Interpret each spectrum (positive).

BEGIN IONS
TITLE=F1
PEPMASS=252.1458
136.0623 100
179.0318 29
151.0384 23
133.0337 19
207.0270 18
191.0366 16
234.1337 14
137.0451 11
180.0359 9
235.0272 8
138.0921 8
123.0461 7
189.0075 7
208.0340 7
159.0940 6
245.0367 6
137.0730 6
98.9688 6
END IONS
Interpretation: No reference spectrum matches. No formula scored well. Retention 91 s.

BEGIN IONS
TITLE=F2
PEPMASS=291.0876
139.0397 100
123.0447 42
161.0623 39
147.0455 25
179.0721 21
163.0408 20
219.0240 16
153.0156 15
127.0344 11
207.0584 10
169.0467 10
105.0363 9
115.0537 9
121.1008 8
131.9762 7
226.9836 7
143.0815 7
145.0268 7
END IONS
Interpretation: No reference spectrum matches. No formula scored well. Low-mass fragments fit 139.0397 C7H7O3+, 123.0447 C7H7O2+, 121.1008 C9H13+, 115.0537 C9H7+. Retention 100 s.

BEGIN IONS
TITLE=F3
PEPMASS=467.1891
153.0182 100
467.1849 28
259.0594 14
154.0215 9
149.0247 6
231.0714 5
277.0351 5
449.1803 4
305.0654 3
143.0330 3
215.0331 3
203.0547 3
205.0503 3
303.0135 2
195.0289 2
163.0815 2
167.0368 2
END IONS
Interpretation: Best ion formula, uncertain: C21H32NaO10+. Estimated probability 0.66. Retention 111 s.
Peak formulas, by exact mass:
  153.0182: C7H5O4+
  231.0714: C6H15O9+
  449.1803: C21H30NaO9+ loss of H2O
  467.1849: C21H32NaO10+ (precursor)

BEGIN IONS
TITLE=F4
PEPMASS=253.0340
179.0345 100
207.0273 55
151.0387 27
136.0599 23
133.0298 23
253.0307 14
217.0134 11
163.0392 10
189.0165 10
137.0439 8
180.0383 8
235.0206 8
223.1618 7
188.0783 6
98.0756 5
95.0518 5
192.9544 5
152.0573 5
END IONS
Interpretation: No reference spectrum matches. No formula scored well. Neutral losses: 2 H2O to 217.0134, C2H2O3 to 179.0345. Retention 120 s.

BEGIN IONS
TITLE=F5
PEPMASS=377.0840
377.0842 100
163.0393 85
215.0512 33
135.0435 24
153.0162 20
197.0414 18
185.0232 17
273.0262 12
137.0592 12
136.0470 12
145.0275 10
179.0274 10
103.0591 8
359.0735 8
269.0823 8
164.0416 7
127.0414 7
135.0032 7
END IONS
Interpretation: [M+Na]+ of C16H18O9; a weak lead is Chlorogenic Acid, O=C(C=Cc1ccc(O)c(O)c1)OC1CC(O)(C(=O)O)CC(O)C1O or something close to it. Estimated probability 0.56. Retention 121 s.
Ranked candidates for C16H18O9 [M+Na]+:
  Chlorogenic Acid, O=C(C=Cc1ccc(O)c(O)c1)OC1CC(O)(C(=O)O)CC(O)C1O (0.11)
  O=C(C=Cc1ccc(O)c(O)c1)OC1CC(O)C(O)C(C(=O)O)C1O (0.05)
  O=C(C=Cc1ccc(O)c(O)c1)OC1CC(O)CC(O)(C(=O)O)C1O (0.05)
  O=C(C=Cc1ccc(O)c(O)c1)OC1CC(O)C(C(=O)O)C(O)C1O (0.05)
  O=C(C=Cc1ccc(O)c(O)c1)OC1CC(O)C(O)CC1(O)C(=O)O (0.04)
  not listed (0.70)
Peak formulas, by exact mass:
  135.0435: C8H7O2+
  137.0592: C8H9O2+
  153.0162: C5H6NaO4+
  163.0393: C9H7O3+
  197.0414: C7H10NaO5+ loss of C9H8O4
  359.0735: C16H16NaO8+ loss of H2O
  377.0842: C16H18NaO9+ (precursor)

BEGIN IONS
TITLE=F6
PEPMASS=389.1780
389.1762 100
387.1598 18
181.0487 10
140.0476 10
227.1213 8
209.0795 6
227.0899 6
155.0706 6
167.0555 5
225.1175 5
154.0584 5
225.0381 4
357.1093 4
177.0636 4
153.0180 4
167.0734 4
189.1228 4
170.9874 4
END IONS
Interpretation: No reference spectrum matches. No formula scored well. Low-mass fragments fit 155.0706 C8H11O3+. Retention 126 s.

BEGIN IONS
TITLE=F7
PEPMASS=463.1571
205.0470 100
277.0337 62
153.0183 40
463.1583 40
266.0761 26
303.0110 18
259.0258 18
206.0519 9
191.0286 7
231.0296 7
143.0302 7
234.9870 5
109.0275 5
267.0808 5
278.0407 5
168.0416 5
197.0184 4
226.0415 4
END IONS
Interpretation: Best ion formula, uncertain: C21H28NaO10+. Estimated probability 0.61. Retention 132 s.
Peak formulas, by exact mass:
  109.0275: C6H5O2+
  153.0183: C7H5O4+
  205.0470: C9H10NaO4+
  231.0296: C12H7O5+
  266.0761: C11H15NaO6+•
  277.0337: C13H9O7+ loss of C8H19NaO3
  303.0110: C12H8NaO8+ loss of C9H20O2
  463.1583: C21H28NaO10+ (precursor)

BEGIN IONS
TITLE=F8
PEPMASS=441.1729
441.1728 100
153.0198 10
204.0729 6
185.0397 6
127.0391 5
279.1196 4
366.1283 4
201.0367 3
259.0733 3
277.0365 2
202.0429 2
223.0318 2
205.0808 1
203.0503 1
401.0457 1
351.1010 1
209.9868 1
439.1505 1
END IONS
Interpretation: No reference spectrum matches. No formula scored well. Neutral losses: C6H10O5 to 279.1196. Low-mass fragments fit 127.0391 C6H7O3+. Retention 141 s.

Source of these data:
Organism or sample type: Acer (maple)
MS platform: maXis
Method: C18 reversed phase LC, maXis Q-TOF, ESI positive
Extract: dichloromethane-methanol (2:1)
Material: maple leaves
Dataset: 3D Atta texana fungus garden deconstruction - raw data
Keywords: Atta texana, Fungus-growing Atta texana
Accession: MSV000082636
